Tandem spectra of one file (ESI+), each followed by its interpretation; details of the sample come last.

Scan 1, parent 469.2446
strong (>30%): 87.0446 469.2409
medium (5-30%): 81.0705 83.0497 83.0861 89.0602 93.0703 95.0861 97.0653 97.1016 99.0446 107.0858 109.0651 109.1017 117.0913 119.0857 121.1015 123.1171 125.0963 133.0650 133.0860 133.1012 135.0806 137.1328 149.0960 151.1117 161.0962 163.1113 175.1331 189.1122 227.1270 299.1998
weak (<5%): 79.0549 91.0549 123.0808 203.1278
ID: Small ions: 137.1328 C10H17+, 123.1171 C9H15+, 121.1015 C9H13+, 119.0857 C9H11+, 117.0913 C6H13O2+, 109.1017 C8H13+, 109.0651 C7H9O+, 107.0858 C8H11+, 99.0446 C5H7O2+, 97.1016 C7H13+, 97.0653 C6H9O+, 95.0861 C7H11+, 93.0703 C7H9+, 89.0602 C4H9O2+, 87.0446 C4H7O2+, 83.0861 C6H11+, 83.0497 C5H7O+, 81.0705 C6H9+. Candidate ion formulas, none certain: C24H37O9+ 0.45. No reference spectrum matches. It comes off at 255 s.

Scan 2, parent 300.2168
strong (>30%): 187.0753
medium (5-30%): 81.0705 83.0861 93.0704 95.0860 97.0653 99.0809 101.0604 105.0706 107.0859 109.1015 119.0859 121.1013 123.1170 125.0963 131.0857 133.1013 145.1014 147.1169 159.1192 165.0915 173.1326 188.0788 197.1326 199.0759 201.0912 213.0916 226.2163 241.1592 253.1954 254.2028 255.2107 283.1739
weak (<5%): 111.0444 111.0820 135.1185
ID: Ion formula probably C16H30NO4+. It comes off at 255 s.

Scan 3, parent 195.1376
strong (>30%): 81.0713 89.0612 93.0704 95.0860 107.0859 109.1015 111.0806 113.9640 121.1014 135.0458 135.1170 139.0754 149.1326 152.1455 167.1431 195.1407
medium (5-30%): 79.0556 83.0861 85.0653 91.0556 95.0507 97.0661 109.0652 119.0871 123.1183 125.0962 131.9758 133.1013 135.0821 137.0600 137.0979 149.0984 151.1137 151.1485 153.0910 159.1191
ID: Ion C12H19O2+, likely [M+H]+ of C12H18O2; structure open. It comes off at 256 s.
Fragment ions: 167.1431: C11H19O+; 153.0910: C9H13O2+; 151.1485: C11H19+; 149.1326: C11H17+; 139.0754: C8H11O2+; 137.0600: C8H9O2+; 135.1170: C10H15+; 125.0962: C8H13O+; 121.1014: C9H13+; 111.0806: C7H11O+; 109.1015: C8H13+; 109.0652: C7H9O+; 107.0859: C8H11+; 95.0860: C7H11+; 93.0704: C7H9+; 85.0653: C5H9O+; 83.0861: C6H11+

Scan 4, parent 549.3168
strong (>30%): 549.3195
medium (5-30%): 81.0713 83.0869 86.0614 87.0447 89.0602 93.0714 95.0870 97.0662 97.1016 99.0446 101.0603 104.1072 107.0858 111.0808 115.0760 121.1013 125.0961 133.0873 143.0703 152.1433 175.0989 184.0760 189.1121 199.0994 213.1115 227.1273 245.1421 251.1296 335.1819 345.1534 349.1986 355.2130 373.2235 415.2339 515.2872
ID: Small ions: 152.1433 C10H18N+, 121.1013 C9H13+, 115.0760 C6H11O2+, 111.0808 C7H11O+, 107.0858 C8H11+, 104.1072 C5H14NO+, 101.0603 C5H9O2+, 99.0446 C5H7O2+, 97.1016 C7H13+, 89.0602 C4H9O2+, 87.0447 C4H7O2+. Formula: undetermined. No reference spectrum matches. It comes off at 256 s.

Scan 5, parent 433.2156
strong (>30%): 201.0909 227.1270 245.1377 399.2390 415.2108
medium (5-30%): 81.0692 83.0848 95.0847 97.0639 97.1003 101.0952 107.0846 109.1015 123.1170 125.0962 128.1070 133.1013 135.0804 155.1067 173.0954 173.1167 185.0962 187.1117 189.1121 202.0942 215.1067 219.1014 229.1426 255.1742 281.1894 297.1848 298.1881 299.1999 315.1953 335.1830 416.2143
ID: Small ions: 123.1170 C9H15+, 109.1015 C8H13+, 95.0847 C7H11+, 83.0848 C6H11+, 81.0692 C6H9+. Formula: undetermined. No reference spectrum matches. It comes off at 256 s.

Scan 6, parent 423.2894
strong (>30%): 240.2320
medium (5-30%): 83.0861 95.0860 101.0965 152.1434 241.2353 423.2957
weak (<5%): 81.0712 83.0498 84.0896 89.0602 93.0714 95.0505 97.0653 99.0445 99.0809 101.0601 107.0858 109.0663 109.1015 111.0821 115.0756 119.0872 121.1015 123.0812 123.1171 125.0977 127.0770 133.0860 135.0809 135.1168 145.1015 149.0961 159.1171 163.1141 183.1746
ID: Small ions: 152.1434 C10H18N+, 101.0965 C6H13O+, 95.0860 C7H11+, 83.0861 C6H11+. Formula: undetermined. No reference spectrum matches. It comes off at 256 s.

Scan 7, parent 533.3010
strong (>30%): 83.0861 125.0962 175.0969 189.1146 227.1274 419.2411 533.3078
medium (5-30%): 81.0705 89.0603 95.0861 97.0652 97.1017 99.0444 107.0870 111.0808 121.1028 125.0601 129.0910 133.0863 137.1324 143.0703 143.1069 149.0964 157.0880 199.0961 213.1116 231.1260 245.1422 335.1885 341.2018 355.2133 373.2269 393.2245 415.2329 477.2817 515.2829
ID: Small ions: 149.0964 C10H13O+, 137.1324 C10H17+, 125.0601 C7H9O2+, 111.0808 C7H11O+, 99.0444 C5H7O2+, 97.1017 C7H13+, 97.0652 C6H9O+, 95.0861 C7H11+, 89.0603 C4H9O2+, 83.0861 C6H11+, 81.0705 C6H9+. Formula: undetermined. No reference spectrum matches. It comes off at 257 s.

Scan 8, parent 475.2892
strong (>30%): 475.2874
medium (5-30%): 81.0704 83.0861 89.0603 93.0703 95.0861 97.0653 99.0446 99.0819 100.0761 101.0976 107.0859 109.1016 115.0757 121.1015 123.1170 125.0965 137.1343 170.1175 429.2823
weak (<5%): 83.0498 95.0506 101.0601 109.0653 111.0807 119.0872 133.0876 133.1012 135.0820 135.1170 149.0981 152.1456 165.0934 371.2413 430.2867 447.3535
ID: Small ions: 135.1170 C10H15+, 125.0965 C8H13O+, 123.1170 C9H15+, 121.1015 C9H13+, 115.0757 C6H11O2+, 109.1016 C8H13+, 109.0653 C7H9O+, 107.0859 C8H11+, 101.0601 C5H9O2+, 100.0761 C5H10NO+, 99.0446 C5H7O2+, 97.0653 C6H9O+, 95.0861 C7H11+, 93.0703 C7H9+, 89.0603 C4H9O2+, 83.0861 C6H11+, 83.0498 C5H7O+, 81.0704 C6H9+. Formula: undetermined. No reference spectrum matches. It comes off at 257 s.

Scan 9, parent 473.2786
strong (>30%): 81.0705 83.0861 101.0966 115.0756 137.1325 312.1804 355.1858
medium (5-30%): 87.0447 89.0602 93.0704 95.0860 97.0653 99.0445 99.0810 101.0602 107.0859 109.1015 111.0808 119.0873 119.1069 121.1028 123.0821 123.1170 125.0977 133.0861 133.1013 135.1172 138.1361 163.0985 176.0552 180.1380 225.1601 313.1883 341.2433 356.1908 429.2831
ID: Small ions: 137.1325 C10H17+, 135.1172 C10H15+, 123.1170 C9H15+, 119.1069 C6H15O2+, 115.0756 C6H11O2+, 111.0808 C7H11O+, 109.1015 C8H13+, 107.0859 C8H11+, 101.0966 C6H13O+, 101.0602 C5H9O2+, 99.0810 C6H11O+, 99.0445 C5H7O2+, 97.0653 C6H9O+, 95.0860 C7H11+, 93.0704 C7H9+, 89.0602 C4H9O2+, 87.0447 C4H7O2+, 83.0861 C6H11+, 81.0705 C6H9+. Formula: undetermined. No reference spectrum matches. It comes off at 257 s.

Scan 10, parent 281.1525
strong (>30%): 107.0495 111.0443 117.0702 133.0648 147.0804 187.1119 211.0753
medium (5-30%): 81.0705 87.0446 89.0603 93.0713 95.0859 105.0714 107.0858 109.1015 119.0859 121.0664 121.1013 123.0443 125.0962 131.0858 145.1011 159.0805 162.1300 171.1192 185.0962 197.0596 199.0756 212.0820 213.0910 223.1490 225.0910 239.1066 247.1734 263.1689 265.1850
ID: Neutral losses: C3H6 to 239.1066, C4H8 to 225.0910, C5H8 to 213.0910. Candidate ion formulas, none certain: C19H21O2+ 0.54. Assuming C19H21O2+: assigned ions: 239.1066 C16H15O2+, 225.0910 C15H13O2+, 223.1490 C17H19+, 213.0910 C14H13O2+, 211.0753 C14H11O2+, 199.0756 C13H11O2+, 197.0596 C13H9O2+, 187.1119 C13H15O+, 185.0962 C13H13O+, 159.0805 C11H11O+, 147.0804 C10H11O+, 145.1011 C11H13+, 133.0648 C9H9O+, 131.0858 C10H11+, 125.0962 C8H13O+, 123.0443 C7H7O2+, 121.1013 C9H13+, 119.0859 C9H11+, 117.0702 C9H9+, 111.0443 C6H7O2+, 109.1015 C8H13+, 107.0858 C8H11+, 107.0495 C7H7O+, 95.0859 C7H11+, 87.0446 C4H7O2+, 81.0705 C6H9+. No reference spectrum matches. It comes off at 257 s.

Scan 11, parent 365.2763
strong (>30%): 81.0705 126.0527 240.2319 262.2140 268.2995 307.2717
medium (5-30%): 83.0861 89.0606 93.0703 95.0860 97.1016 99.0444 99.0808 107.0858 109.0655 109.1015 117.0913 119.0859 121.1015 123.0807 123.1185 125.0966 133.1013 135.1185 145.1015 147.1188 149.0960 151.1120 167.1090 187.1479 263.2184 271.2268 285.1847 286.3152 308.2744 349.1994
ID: Small ions: 151.1120 C10H15O+, 145.1015 C11H13+, 125.0966 C8H13O+, 121.1015 C9H13+, 119.0859 C9H11+, 117.0913 C6H13O2+, 109.1015 C8H13+, 109.0655 C7H9O+, 107.0858 C8H11+, 99.0808 C6H11O+, 99.0444 C5H7O2+, 97.1016 C7H13+, 95.0860 C7H11+, 93.0703 C7H9+, 89.0606 C4H9O2+, 83.0861 C6H11+, 81.0705 C6H9+. Formula: undetermined. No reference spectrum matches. It comes off at 259 s.

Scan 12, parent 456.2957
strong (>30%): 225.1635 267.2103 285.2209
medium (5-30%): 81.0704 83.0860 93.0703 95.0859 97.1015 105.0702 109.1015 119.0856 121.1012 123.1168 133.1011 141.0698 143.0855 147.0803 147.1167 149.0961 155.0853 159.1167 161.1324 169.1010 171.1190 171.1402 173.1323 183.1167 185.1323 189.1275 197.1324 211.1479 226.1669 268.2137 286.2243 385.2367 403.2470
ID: Ion C24H42NO7+, likely [M+NH4]+ of C24H38O7; structure open. It comes off at 259 s.
Fragment ions: 403.2470: C24H35O5+; 385.2367: C24H33O4+; 225.1635: C17H21+; 211.1479: C16H19+; 197.1324: C15H17+; 189.1275: C13H17O+; 185.1323: C14H17+; 183.1167: C14H15+; 173.1323: C13H17+; 169.1010: C13H13+; 161.1324: C12H17+; 159.1167: C12H15+; 155.0853: C12H11+; 149.0961: C10H13O+; 147.1167: C11H15+; 147.0803: C10H11O+; 143.0855: C11H11+; 141.0698: C11H9+; 123.1168: C9H15+; 121.1012: C9H13+; 119.0856: C9H11+; 109.1015: C8H13+; 105.0702: C8H9+; 97.1015: C7H13+; 95.0859: C7H11+; 93.0703: C7H9+; 83.0860: C6H11+; 81.0704: C6H9+

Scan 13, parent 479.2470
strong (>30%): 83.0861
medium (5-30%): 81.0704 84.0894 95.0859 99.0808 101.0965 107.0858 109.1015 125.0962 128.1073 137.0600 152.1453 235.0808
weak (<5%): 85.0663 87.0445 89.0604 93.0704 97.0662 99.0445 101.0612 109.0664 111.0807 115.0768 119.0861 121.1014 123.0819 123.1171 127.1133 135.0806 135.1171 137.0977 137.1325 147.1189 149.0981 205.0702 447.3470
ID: Small ions: 128.1073 C7H14NO+, 109.1015 C8H13+, 107.0858 C8H11+, 101.0965 C6H13O+, 99.0808 C6H11O+, 95.0859 C7H11+, 83.0861 C6H11+, 81.0704 C6H9+. Candidate ion formulas, none certain: C22H39O11+ 0.28. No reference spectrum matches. It comes off at 259 s.

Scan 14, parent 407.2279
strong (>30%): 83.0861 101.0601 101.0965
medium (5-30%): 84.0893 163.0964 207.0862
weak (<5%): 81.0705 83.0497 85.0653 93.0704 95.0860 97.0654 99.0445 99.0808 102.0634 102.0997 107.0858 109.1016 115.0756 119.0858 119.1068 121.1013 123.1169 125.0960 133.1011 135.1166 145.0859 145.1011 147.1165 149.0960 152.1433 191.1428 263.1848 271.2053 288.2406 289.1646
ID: Candidate ion formulas, none certain: C19H35O9+ 0.70. If right, neutral C19H34O9, [M+H]+. Assuming C19H35O9+: assigned ions: 207.0862 C8H15O6+, 163.0964 C7H15O4+, 119.1068 C6H15O2+, 101.0965 C6H13O+, 101.0601 C5H9O2+, 83.0861 C6H11+. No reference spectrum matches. It comes off at 259 s.

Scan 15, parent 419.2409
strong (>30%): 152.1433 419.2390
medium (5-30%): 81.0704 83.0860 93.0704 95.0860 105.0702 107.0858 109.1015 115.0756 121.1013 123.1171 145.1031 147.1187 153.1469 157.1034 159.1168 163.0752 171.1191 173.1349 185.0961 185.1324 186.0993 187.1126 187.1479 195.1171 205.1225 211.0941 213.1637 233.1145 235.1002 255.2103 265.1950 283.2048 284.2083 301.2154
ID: Small ions: 159.1168 C12H15+, 152.1433 C10H18N+, 123.1171 C9H15+, 121.1013 C9H13+, 115.0756 C6H11O2+, 109.1015 C8H13+, 107.0858 C8H11+, 105.0702 C8H9+, 95.0860 C7H11+, 93.0704 C7H9+, 83.0860 C6H11+, 81.0704 C6H9+. Formula: undetermined. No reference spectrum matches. It comes off at 259 s.

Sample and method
Source given for the study: environmental samples
Mass spectrometer: Q Exactive
Study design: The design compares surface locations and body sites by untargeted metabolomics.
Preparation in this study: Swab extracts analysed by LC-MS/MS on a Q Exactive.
Material: car surface swab
Area: back
Title: MS Human habitat Group 3
Tags: Human Habitats, Environmental Chemistry, GNPS, MS 2016
